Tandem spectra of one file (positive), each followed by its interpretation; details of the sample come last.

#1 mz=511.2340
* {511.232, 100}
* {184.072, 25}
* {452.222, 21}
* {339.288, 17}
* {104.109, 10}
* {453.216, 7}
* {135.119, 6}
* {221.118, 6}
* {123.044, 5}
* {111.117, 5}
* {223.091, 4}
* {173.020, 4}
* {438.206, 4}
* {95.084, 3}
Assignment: By mass alone: 111.117 C8H15+. Formula: undetermined. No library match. Elutes at 7.0 min.

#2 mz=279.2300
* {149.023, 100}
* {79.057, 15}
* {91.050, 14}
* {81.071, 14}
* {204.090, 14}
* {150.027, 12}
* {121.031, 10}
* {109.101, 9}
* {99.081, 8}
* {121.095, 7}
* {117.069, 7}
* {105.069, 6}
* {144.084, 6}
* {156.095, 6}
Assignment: By mass alone: 109.101 C8H13+, 105.069 C8H9+. Formula: undetermined. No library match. Elutes at 7.4 min.

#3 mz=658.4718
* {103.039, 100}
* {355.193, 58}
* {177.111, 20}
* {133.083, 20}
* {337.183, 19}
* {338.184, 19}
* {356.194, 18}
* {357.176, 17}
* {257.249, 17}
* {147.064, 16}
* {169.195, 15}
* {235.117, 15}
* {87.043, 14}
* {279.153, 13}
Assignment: By mass alone: 169.195 C12H25+, 103.039 C4H7O3+, 87.043 C4H7O2+. Formula: undetermined. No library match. Elutes at 7.5 min.

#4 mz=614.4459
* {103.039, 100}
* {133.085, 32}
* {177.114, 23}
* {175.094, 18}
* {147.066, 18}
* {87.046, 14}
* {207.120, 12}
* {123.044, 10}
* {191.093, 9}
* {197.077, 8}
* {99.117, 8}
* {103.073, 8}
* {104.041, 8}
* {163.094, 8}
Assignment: Tentative composition C30H64NO11+. Elutes at 7.5 min.
Peak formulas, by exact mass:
  m/z 99.117 C7H15+
  m/z 103.039 C4H7O3+
  m/z 123.044 C7H7O2+
  m/z 133.085 C6H13O3+

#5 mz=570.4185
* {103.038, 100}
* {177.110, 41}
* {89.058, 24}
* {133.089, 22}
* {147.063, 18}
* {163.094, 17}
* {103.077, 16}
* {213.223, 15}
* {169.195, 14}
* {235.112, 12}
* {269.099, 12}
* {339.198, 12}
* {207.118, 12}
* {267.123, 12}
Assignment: Tentative composition C28H60NO10+. Elutes at 7.6 min.
Peak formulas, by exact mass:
  m/z 89.058 C4H9O2+
  m/z 103.038 C4H7O3+
  m/z 169.195 C12H25+
  m/z 177.110 C8H17O4+
  m/z 235.112 C17H15O+
  m/z 267.123 C14H19O5+
  m/z 269.099 C13H17O6+
  m/z 339.198 C15H31O8+

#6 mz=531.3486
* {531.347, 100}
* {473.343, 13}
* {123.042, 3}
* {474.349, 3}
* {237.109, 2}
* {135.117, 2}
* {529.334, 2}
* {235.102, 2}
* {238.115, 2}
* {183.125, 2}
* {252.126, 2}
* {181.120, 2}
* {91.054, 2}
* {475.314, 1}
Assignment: By mass alone: 135.117 C10H15+, 91.054 C7H7+. Formula: undetermined. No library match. Elutes at 7.6 min.

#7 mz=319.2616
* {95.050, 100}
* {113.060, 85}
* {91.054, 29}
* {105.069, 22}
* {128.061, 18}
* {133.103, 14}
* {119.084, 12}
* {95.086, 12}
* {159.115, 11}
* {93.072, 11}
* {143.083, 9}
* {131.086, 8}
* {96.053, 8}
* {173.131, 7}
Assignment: Ion formula C21H35O2+; adduct and structure open. Elutes at 7.6 min.
Peak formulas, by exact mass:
  m/z 91.054 C7H7+
  m/z 95.086 C7H11+
  m/z 105.069 C8H9+
  m/z 113.060 C6H9O2+
  m/z 119.084 C9H11+
  m/z 131.086 C10H11+
  m/z 159.115 C12H15+
  m/z 173.131 C13H17+

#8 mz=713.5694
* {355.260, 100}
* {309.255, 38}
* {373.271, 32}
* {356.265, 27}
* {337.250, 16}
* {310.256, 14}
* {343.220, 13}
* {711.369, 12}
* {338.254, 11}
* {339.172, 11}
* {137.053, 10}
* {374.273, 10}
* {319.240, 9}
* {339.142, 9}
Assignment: Tentative composition C45H77O6+. Elutes at 7.7 min.
Peak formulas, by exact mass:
  m/z 309.255 C23H33+
  m/z 319.240 C24H31+
  m/z 337.250 C24H33O+
  m/z 355.260 C24H35O2+
  m/z 373.271 C24H37O3+

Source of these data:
Listed for the study as a whole: Homo sapiens, Bacteria
Mass spectrometer: Orbitrap Fusion
Preparation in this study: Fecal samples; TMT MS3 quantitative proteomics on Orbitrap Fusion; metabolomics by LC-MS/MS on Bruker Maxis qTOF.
Dataset: UC Severity Multiomics MSV000082094
